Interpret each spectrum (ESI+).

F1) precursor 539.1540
strong (>30%): 147.0439 [C9H7O2+]
medium (5-30%): 91.0547 [C7H7+] 119.0493 [C8H7O+]
weak (<5%): 65.0392 148.0472
Call: Best ion formula, uncertain: C28H27O11+. CE 27.5.

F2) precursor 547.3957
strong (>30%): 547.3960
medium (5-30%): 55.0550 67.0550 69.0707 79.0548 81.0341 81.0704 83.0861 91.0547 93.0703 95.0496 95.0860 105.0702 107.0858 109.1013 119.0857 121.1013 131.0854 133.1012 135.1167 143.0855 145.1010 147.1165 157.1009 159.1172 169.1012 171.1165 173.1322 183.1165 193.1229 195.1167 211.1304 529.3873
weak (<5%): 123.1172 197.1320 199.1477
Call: Precursor loses H2O to 529.3873. By mass alone: 173.1322 C13H17+, 171.1165 C13H15+, 169.1012 C13H13+, 159.1172 C12H15+, 157.1009 C12H13+, 147.1165 C11H15+, 145.1010 C11H13+, 143.0855 C11H11+, 135.1167 C10H15+, 133.1012 C10H13+, 131.0854 C10H11+, 123.1172 C9H15+, 121.1013 C9H13+, 119.0857 C9H11+, 109.1013 C8H13+, 107.0858 C8H11+, 105.0702 C8H9+, 95.0860 C7H11+, 95.0496 C6H7O+, 93.0703 C7H9+, 91.0547 C7H7+, 83.0861 C6H11+, 81.0704 C6H9+, 81.0341 C5H5O+, 79.0548 C6H7+. Commonly read as 91.0547 (benzyl or tropylium), though other structures fit. No formula scored well. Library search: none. CE 27.5.

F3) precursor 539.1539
strong (>30%): 147.0439 [C9H7O2+]
medium (5-30%): 91.0547 [C7H7+] 119.0492 [C8H7O+]
weak (<5%): 65.0392 148.0471
Call: Best ion formula, uncertain: C28H27O11+. CE 27.5.

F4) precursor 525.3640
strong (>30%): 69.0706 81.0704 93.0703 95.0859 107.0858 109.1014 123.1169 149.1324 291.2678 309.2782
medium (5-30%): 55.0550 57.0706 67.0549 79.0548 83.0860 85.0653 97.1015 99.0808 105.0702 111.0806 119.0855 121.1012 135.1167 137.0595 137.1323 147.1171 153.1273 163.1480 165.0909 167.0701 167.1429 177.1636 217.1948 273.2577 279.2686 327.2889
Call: By mass alone: 167.1429 C11H19O+, 163.1480 C12H19+, 153.1273 C10H17O+, 149.1324 C11H17+, 147.1171 C11H15+, 137.1323 C10H17+, 135.1167 C10H15+, 123.1169 C9H15+, 121.1012 C9H13+, 119.0855 C9H11+, 111.0806 C7H11O+, 109.1014 C8H13+, 107.0858 C8H11+, 105.0702 C8H9+, 99.0808 C6H11O+, 97.1015 C7H13+, 95.0859 C7H11+, 93.0703 C7H9+, 85.0653 C5H9O+, 83.0860 C6H11+, 81.0704 C6H9+, 79.0548 C6H7+. Candidate ion formulas, none certain: C27H49N4O6+ (score 0.20, explains 90%). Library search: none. CE 27.5.

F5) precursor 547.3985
strong (>30%): 67.0549 [C5H7+] 81.0704 [C6H9+] 211.1325 [C12H19O3+] 547.3985 [precursor]
medium (5-30%): 55.0550 [C4H7+] 57.0343 [C3H5O+] 69.0705 [C5H9+] 79.0548 [C6H7+] 81.0340 [C5H5O+] 83.0496 [C5H7O+] 83.0860 [C6H11+] 85.0290 [C4H5O2+] 91.0546 [C7H7+] 93.0703 [C7H9+] 95.0496 [C6H7O+] 95.0859 [C7H11+] 97.1014 [C7H13+] 105.0701 [C8H9+] 107.0857 [C8H11+] 109.1013 [C8H13+] 119.0856 [C9H11+] 121.1012 [C9H13+] 123.1168 [C9H15+] 131.0854 [C10H11+] 133.1010 [C10H13+] 147.1167 [C11H15+] 157.1009 [C12H13+] 175.1115 [C12H15O+] 193.1221 [C12H17O2+] 267.1589 [C15H23O4+] 529.3883 [C33H53O5+]
weak (<5%): 71.0498 [C4H7O+] 111.0805 [C7H11O+] 129.0698 [C10H9+] 135.1167 [C10H15+] 337.2732 [C21H37O3+]
Call: Best ion formula, uncertain: C33H55O6+. CE 27.5.

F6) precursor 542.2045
strong (>30%): 193.0857 [C11H13O3+] 209.0806 [C11H13O4+] 211.0961 [C11H15O4+]
medium (5-30%): 105.0701 [C8H9+] 121.0648 [C8H9O+] 133.0647 [C9H9O+] 137.0595 [C8H9O2+] 149.0595 [C9H9O2+] 150.0674 165.0909 [C10H13O2+] 167.0701 [C9H11O3+] 177.0543 [C10H9O3+] 223.0418
weak (<5%): 79.0548 [C6H7+] 91.0546 [C7H7+] 93.0340 93.0703 95.0494 103.0545 [C8H7+] 106.0416 107.0493 [C7H7O+] 118.0414 119.0493 123.0804 125.0597 131.0492 135.0439 135.0804 151.0752 153.0908 161.0597 163.0389 178.0621 179.0703 181.0857 [C10H13O3+] 191.0701
Call: Best ion formula, uncertain: C25H36NO10S+. CE 27.5.

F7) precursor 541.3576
strong (>30%): 81.0705 [C6H9+] 85.0653 [C5H9O+] 93.0704 [C7H9+] 95.0860 [C7H11+] 107.0858 [C8H11+] 109.1014 [C8H13+] 123.1169 [C9H15+] 137.0595 [C8H9O2+] 151.0753 [C9H11O2+] 251.2004 [C16H27O2+] 307.2626 331.1532 332.1570
medium (5-30%): 67.0550 [C5H7+] 69.0706 [C5H9+] 71.0498 [C4H7O+] 79.0548 [C6H7+] 83.0861 [C6H11+] 85.0289 [C4H5O2+] 91.0546 [C7H7+] 97.0653 [C6H9O+] 105.0701 [C8H9+] 111.0808 [C7H11O+] 119.0857 [C9H11+] 121.1013 [C9H13+] 135.1167 [C10H15+] 137.1324 [C10H17+] 149.1323 [C11H17+] 159.1164 [C12H15+] 163.0751 [C10H11O2+] 215.1792 [C16H23+] 233.1893 [C16H25O+] 239.1999 [C15H27O2+] 269.2102 289.2519 [C20H33O+] 325.2740
Call: Best ion formula, uncertain: C26H53O11+. CE 27.5.

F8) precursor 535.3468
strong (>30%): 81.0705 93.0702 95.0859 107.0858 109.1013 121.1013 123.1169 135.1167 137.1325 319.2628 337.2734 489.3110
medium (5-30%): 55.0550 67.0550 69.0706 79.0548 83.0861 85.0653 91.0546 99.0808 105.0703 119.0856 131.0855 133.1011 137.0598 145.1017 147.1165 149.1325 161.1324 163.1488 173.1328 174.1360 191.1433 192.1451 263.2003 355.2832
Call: Precursor loses C6H12O6 to 355.2832. Candidate ion formulas, none certain: C27H51O10+ (score 0.58, explains 76%). If right, neutral C27H50O10, [M+H]+. Assuming C27H51O10+: assigned ions: 337.2734 C21H37O3+, 263.2003 C17H27O2+, 191.1433 C13H19O+, 173.1328 C13H17+, 163.1488 C12H19+, 161.1324 C12H17+, 149.1325 C11H17+, 147.1165 C11H15+, 145.1017 C11H13+, 137.1325 C10H17+, 137.0598 C8H9O2+, 135.1167 C10H15+, 133.1011 C10H13+, 131.0855 C10H11+, 123.1169 C9H15+, 121.1013 C9H13+, 119.0856 C9H11+, 109.1013 C8H13+, 107.0858 C8H11+, 105.0703 C8H9+, 99.0808 C6H11O+, 95.0859 C7H11+, 93.0702 C7H9+, 91.0546 C7H7+, 85.0653 C5H9O+, 83.0861 C6H11+, 81.0705 C6H9+, 79.0548 C6H7+, 69.0706 C5H9+, 67.0550 C5H7+, 55.0550 C4H7+. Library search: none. CE 27.5.

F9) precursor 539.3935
strong (>30%): 55.0550 [C4H7+] 57.0707 [C4H9+] 67.0550 [C5H7+] 71.0862 [C5H11+] 79.0548 [C6H7+] 81.0704 [C6H9+] 83.0860 [C6H11+] 91.0546 [C7H7+] 93.0703 [C7H9+] 95.0859 [C7H11+] 105.0702 [C8H9+] 107.0857 [C8H11+] 119.0856 [C9H11+] 135.1168 [C10H15+] 145.1011 [C11H13+] 163.1116 [C11H15O+] 227.1275 [C12H19O4+] 283.1534 [C15H23O5+] 313.2733 [C19H37O3+] 521.3824 [C31H53O6+]
medium (5-30%): 57.0343 [C3H5O+] 69.0705 [C5H9+] 85.1016 [C6H13+] 109.1014 [C8H13+] 117.0698 [C9H9+] 121.1013 [C9H13+] 129.0698 [C10H9+] 131.0855 [C10H11+] 133.1008 [C10H13+] 143.0853 [C11H11+] 155.0854 [C12H11+] 157.1011 [C12H13+] 169.1012 [C13H13+] 171.1163 [C13H15+] 183.1161 [C14H15+] 447.3269
Call: Best ion formula, uncertain: C31H55O7+. CE 27.5.

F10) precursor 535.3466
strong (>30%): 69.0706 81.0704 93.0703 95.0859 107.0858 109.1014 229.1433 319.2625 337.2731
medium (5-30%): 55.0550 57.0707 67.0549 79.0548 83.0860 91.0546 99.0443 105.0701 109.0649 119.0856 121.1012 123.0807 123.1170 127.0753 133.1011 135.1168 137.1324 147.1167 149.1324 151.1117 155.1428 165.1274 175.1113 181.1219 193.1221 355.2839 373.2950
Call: Precursor loses C6H12O6 to 355.2839. Candidate ion formulas, none certain: C27H51O10+ (score 0.80, explains 89%). If right, neutral C27H50O10, [M+H]+. Assuming C27H51O10+: main product ions: 373.2950 C21H41O5+, 355.2839 C21H39O4+, 337.2731 C21H37O3+, 229.1433 C12H21O4+, 193.1221 C12H17O2+, 181.1219 C11H17O2+, 175.1113 C12H15O+, 165.1274 C11H17O+, 155.1428 C10H19O+, 151.1117 C10H15O+, 149.1324 C11H17+, 147.1167 C11H15+, 137.1324 C10H17+, 135.1168 C10H15+, 133.1011 C10H13+, 127.0753 C7H11O2+, 123.1170 C9H15+, 123.0807 C8H11O+, 121.1012 C9H13+, 119.0856 C9H11+, 109.1014 C8H13+, 109.0649 C7H9O+, 107.0858 C8H11+, 105.0701 C8H9+, 99.0443 C5H7O2+, 95.0859 C7H11+, 93.0703 C7H9+, 91.0546 C7H7+, 83.0860 C6H11+, 81.0704 C6H9+, 79.0548 C6H7+, 69.0706 C5H9+, 67.0549 C5H7+, 57.0707 C4H9+, 55.0550 C4H7+. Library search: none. CE 27.5.

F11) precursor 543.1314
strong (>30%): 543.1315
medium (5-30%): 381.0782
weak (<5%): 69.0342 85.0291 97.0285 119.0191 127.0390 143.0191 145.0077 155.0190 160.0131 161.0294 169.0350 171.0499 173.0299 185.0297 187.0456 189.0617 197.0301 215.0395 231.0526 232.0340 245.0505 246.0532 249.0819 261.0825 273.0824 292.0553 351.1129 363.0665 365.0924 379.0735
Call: Best ion formula, uncertain: C21H28NaO15+. CE 27.5.

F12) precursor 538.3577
strong (>30%): 60.0452 [C2H6NO+] 104.0709 [C4H10NO2+] 358.2946 [C20H40NO4+] 376.3052 [C20H42NO5+]
medium (5-30%): 56.0503 [C3H6N+] 58.0296 [C2H4NO+] 69.0342 [C4H5O+] 69.0706 [C5H9+] 83.0862 [C6H11+] 86.0605 [C4H8NO+] 122.0812 [C4H12NO3+]
weak (<5%): 55.0550 [C4H7+] 57.0343 57.0706 58.0659 67.0549 71.0863 74.0608 79.0548 81.0704 85.0291 91.0548 93.0704 95.0859 97.1015 107.0858 109.1016 111.1170 119.0856 121.1014 135.1173 147.0443 340.2845 [C20H38NO3+] 359.2980 377.3080 471.3466
Call: Best ion formula, uncertain: C26H52NO10+. CE 27.5.

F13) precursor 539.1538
strong (>30%): 147.0439 [C9H7O2+]
medium (5-30%): 91.0547 [C7H7+] 119.0492 [C8H7O+]
weak (<5%): 65.0392 148.0471
Call: Best ion formula, uncertain: C28H27O11+. CE 27.5.

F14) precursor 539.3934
strong (>30%): 57.0707 [C4H9+] 67.0549 [C5H7+] 71.0862 [C5H11+] 81.0705 [C6H9+] 95.0859 [C7H11+] 209.1170 [C12H17O3+] 539.3938 [precursor]
medium (5-30%): 55.0186 [C3H3O+] 55.0550 [C4H7+] 57.0343 [C3H5O+] 69.0341 [C4H5O+] 69.0706 [C5H9+] 79.0548 [C6H7+] 83.0496 [C5H7O+] 83.0861 [C6H11+] 85.1018 [C6H13+] 91.0546 [C7H7+] 93.0703 [C7H9+] 95.0495 [C6H7O+] 97.0652 [C6H9O+] 97.1016 [C7H13+] 105.0700 [C8H9+] 107.0857 [C8H11+] 109.1013 [C8H13+] 111.0443 [C6H7O2+] 125.0963 [C8H13O+] 171.0654 [C8H11O4+] 227.1273 [C12H19O4+] 239.2366 [C16H31O+] 255.1592 [C14H23O4+] 283.1537 [C15H23O5+] 313.2732 [C19H37O3+] 367.2837 [C22H39O4+] 395.3148 [C24H43O4+] 438.3704 521.3825 [C31H53O6+]
Call: Best ion formula, uncertain: C31H55O7+. CE 27.5.

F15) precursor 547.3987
strong (>30%): 67.0550 [C5H7+] 79.0548 [C6H7+] 81.0704 [C6H9+] 91.0547 [C7H7+] 93.0703 [C7H9+] 95.0860 [C7H11+] 105.0702 [C8H9+] 107.0859 [C8H11+] 121.1013 [C9H13+] 269.1743 [C15H25O4+] 529.3881 [C33H53O5+] 547.4017 [precursor]
medium (5-30%): 55.0550 [C4H7+] 57.0343 [C3H5O+] 69.0706 [C5H9+] 83.0861 [C6H11+] 95.0496 [C6H7O+] 97.0653 [C6H9O+] 109.1014 [C8H13+] 117.0701 [C9H9+] 119.0857 [C9H11+] 123.1171 [C9H15+] 131.0856 [C10H11+] 133.1011 [C10H13+] 135.1166 [C10H15+] 145.1010 [C11H13+] 147.1168 [C11H15+] 149.1323 [C11H17+] 157.1012 [C12H13+] 159.1167 [C12H15+] 161.1318 [C12H17+] 195.1377 [C12H19O2+] 261.2209 [C18H29O+] 267.1573 335.2582 [C21H35O3+] 437.3411 [C30H45O2+]
Call: Best ion formula, uncertain: C33H55O6+. CE 27.5.

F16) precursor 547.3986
strong (>30%): 67.0549 [C5H7+] 81.0704 [C6H9+] 547.3986 [precursor]
medium (5-30%): 55.0550 [C4H7+] 57.0706 [C4H9+] 69.0706 [C5H9+] 79.0548 [C6H7+] 81.0340 [C5H5O+] 83.0496 [C5H7O+] 83.0860 [C6H11+] 85.0289 [C4H5O2+] 91.0547 [C7H7+] 93.0703 [C7H9+] 95.0495 [C6H7O+] 95.0859 [C7H11+] 97.1015 [C7H13+] 105.0701 [C8H9+] 107.0858 [C8H11+] 109.1014 [C8H13+] 111.0806 [C7H11O+] 119.0856 [C9H11+] 121.1012 [C9H13+] 123.1169 [C9H15+] 131.0854 [C10H11+] 133.1010 [C10H13+] 147.1167 [C11H15+] 175.1116 [C12H15O+] 193.1221 [C12H17O2+] 211.1326 [C12H19O3+] 235.1324 [C14H19O3+] 267.1589 [C15H23O4+] 337.2732 [C21H37O3+] 529.3876 [C33H53O5+]
weak (<5%): 57.0343 [C3H5O+] 71.0862 [C5H11+] 157.1010 [C12H13+]
Call: Best ion formula, uncertain: C33H55O6+. CE 27.5.

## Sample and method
Source given for the study: Quercus aliena var. acutiserrata
MS platform: Q Exactive
Data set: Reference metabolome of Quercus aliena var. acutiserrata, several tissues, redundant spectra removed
